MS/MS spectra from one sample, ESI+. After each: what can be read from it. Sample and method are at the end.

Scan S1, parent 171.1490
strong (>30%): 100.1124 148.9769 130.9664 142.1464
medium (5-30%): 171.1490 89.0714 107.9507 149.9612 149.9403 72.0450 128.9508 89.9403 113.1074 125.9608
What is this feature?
Ion C9H19N2O+, likely [M+H]+ of C9H18N2O; structure open. RT = 26 s

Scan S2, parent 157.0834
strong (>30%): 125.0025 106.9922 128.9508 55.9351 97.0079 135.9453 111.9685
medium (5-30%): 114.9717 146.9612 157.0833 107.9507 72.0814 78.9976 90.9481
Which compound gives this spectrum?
Composition C6H14NaO3+; not identified further. This ion alone may not settle the call. Much of the strong signal is not assigned to this ion. RT = 24 s

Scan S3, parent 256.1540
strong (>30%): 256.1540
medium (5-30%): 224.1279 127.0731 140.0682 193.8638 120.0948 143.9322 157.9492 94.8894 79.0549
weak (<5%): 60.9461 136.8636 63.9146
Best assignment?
Best ion formula, uncertain: C13H22NO4+. A better scan would help confirm this. RT = 26 s

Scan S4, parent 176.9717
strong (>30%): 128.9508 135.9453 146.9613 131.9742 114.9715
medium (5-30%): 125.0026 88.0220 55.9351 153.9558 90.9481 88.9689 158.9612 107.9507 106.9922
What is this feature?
Likely inorganic or metal-containing ion. (p = 0.80). RT = 32 s

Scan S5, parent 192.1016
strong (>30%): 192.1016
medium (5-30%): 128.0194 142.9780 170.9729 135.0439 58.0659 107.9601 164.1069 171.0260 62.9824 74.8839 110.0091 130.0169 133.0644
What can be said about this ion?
Best ion formula, uncertain: C11H14NO2+. RT = 22 s

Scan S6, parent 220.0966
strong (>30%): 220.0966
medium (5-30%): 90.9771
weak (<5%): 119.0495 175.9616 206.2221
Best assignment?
Best ion formula, uncertain: C12H14NO3+. RT = 24 s

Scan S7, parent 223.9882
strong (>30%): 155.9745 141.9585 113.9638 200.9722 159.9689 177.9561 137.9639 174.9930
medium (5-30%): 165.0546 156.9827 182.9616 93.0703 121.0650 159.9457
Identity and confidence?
Likely inorganic or metal-containing ion. (p = 0.80). RT = 28 s

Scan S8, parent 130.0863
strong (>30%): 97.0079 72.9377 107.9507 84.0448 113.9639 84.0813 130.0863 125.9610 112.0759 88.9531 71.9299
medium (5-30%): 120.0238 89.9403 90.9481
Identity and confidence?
Best ion formula, uncertain: C6H12NO2+. Much of the strong signal is not assigned to this ion. RT = 25 s

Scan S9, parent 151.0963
strong (>30%): 89.0601 [C4H9O2+ loss of C2H6O2] 128.0192
medium (5-30%): 100.0246 105.0035 110.0089 90.0635 129.0197
weak (<5%): 86.9931 82.0143
Identity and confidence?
[M+H]+ of C6H14O4, probably Triethylene glycol, OCCOCCOCCO. (p = 0.79). RT = 23 s.
Ranked candidates for C6H14O4 [M+H]+: Triethylene glycol, OCCOCCOCCO 0.79; something else 0.21

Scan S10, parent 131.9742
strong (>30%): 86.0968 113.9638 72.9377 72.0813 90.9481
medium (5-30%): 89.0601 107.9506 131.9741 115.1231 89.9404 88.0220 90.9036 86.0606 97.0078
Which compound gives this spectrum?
Likely iron adduct ion: FeC2H6NO2+. (p = 0.97). RT = 23 s

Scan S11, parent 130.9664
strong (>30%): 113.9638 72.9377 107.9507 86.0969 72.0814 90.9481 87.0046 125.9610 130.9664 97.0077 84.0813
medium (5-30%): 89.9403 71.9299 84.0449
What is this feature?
Likely iron adduct ion: FeC2H5NO2+. (p = 0.97). RT = 25 s

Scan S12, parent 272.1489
strong (>30%): 272.1487 [C13H22NO5+ (precursor)]
medium (5-30%): 254.1384 [C13H20NO4+ loss of H2O] 194.1176 [C11H16NO2+ loss of C2H6O3] 90.9772
weak (<5%): 236.1278 [C13H18NO3+ loss of 2 H2O] 188.2019 266.9109 145.1156 105.9889 102.9399 249.9268 155.2013
Which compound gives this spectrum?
Best ion formula, uncertain: C13H22NO5+. (p = 0.73). RT = 20 s

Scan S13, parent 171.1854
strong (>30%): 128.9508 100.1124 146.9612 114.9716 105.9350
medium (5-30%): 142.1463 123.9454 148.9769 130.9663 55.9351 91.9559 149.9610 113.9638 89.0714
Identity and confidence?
Likely inorganic or metal-containing ion. (p = 0.80). RT = 20 s

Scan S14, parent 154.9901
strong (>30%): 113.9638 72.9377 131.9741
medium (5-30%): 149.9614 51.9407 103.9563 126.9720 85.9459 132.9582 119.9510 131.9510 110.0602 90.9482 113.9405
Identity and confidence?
Likely inorganic or metal-containing ion. (p = 0.80). RT = 27 s

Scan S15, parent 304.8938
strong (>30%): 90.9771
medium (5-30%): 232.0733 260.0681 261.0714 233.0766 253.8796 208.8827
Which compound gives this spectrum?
Likely inorganic or metal-containing ion. A better scan would help confirm this. (p = 0.78). RT = 31 s

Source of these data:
MS platform: Q Exactive
Study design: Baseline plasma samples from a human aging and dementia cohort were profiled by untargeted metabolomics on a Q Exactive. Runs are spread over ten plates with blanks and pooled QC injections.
Sample: run type: pooled QC
Study: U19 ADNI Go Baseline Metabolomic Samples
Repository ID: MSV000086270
